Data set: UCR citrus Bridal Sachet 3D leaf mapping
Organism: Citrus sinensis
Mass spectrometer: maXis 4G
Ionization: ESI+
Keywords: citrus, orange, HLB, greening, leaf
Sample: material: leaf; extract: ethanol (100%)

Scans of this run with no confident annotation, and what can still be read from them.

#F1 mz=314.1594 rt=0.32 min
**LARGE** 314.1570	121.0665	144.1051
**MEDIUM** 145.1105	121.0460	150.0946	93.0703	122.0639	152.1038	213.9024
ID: The ion is C15H24NO6+. A better scan would help confirm this.

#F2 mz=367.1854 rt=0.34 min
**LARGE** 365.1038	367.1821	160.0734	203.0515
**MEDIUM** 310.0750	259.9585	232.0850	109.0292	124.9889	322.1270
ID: Ion C18H27N2O6+, likely [M+H]+ of C18H26N2O6; structure open. Much of the strong signal is not assigned to this ion.

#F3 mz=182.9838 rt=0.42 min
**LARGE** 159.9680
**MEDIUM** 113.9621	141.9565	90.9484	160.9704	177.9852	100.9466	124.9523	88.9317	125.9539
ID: Likely inorganic or metal-containing ion. A better scan would help confirm this.

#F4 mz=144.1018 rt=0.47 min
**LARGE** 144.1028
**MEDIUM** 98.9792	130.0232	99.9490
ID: The ion is C7H14NO2+.

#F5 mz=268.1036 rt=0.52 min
**LARGE** 136.0612 [C5H6N5+ protonated adenine]	268.1047 [C10H14N5O4+ precursor]
**MEDIUM** 137.0613	194.9979	189.9974	247.9671	200.9625
**SMALL** 245.9686	190.9893	225.9622
ID: [M+H]+ of C10H13N5O4, probably Adenosine, Nc1ncnc2c1ncn2C1OC(CO)C(O)C1O. A better scan would help confirm this.
Ranked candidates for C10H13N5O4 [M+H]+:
  70% Adenosine, Nc1ncnc2c1ncn2C1OC(CO)C(O)C1O
  3% Nc1nncc2c1ncn2C1(O)C(O)COC1CO
  27% not listed

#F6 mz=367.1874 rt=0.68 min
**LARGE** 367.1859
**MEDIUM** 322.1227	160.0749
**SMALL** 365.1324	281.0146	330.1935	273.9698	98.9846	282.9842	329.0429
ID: The ion is C18H27N2O6+. A better scan would help confirm this.

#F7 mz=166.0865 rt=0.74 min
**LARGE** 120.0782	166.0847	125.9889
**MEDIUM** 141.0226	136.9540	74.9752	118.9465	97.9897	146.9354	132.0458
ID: The ion is C9H12NO2+.

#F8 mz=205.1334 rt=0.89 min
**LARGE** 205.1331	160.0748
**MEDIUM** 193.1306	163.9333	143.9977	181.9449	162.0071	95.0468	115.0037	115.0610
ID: Ion formula probably C12H17N2O+. A better scan would help confirm this.

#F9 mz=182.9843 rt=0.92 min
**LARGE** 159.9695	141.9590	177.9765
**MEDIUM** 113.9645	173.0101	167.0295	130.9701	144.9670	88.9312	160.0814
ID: Likely inorganic or metal-containing ion.

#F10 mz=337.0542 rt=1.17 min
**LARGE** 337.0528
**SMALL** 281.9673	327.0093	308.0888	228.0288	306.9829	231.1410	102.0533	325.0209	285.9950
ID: The ion is C13H14NaO9+. This ion alone may not settle the call.

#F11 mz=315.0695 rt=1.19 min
**LARGE** 105.0339 [C7H5O+]
**MEDIUM** 195.9332	191.0001	101.0290	119.0327 [C4H7O4+]	123.0412	105.0114	193.0415	98.9853	315.0692 [C13H15O9+ precursor]
ID: Ion formula probably C13H15O9+. This ion alone may not settle the call.

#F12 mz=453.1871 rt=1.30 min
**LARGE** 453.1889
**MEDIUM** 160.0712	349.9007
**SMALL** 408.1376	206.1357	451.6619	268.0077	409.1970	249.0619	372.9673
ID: The ion is C21H29N2O9+. A better scan would help confirm this.

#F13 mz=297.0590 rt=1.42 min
**LARGE** 105.0345 [C7H5O+]	297.0569 [C13H13O8+ precursor]
**MEDIUM** 106.0379	251.0541 [C12H11O6+]	141.0539 [C7H9O3+]
**SMALL** 194.9819	213.1540	295.2473	196.8772	79.0544 [C6H7+]
ID: Ion C13H13O8+, likely [M+H]+ of C13H12O8; structure open. A better scan would help confirm this.
Ranked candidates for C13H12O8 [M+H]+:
  8% 2-(2-benzoyloxy-2-oxoethyl)-2-hydroxybutanedioic acid, O=C(O)CC(O)(CC(=O)OC(=O)c1ccccc1)C(=O)O
  5% 2-benzoyloxypropane-1,2,3-tricarboxylic acid, O=C(O)CC(CC(=O)O)(OC(=O)c1ccccc1)C(=O)O
  87% not listed

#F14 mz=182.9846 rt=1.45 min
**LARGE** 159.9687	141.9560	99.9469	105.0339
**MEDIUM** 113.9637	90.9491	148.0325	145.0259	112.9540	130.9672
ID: Likely inorganic or metal-containing ion. A better scan would help confirm this.

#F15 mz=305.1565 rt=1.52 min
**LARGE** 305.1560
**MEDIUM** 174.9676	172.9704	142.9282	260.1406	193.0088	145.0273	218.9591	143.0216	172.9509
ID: Ion formula probably C12H26NaO7+. This ion alone may not settle the call.
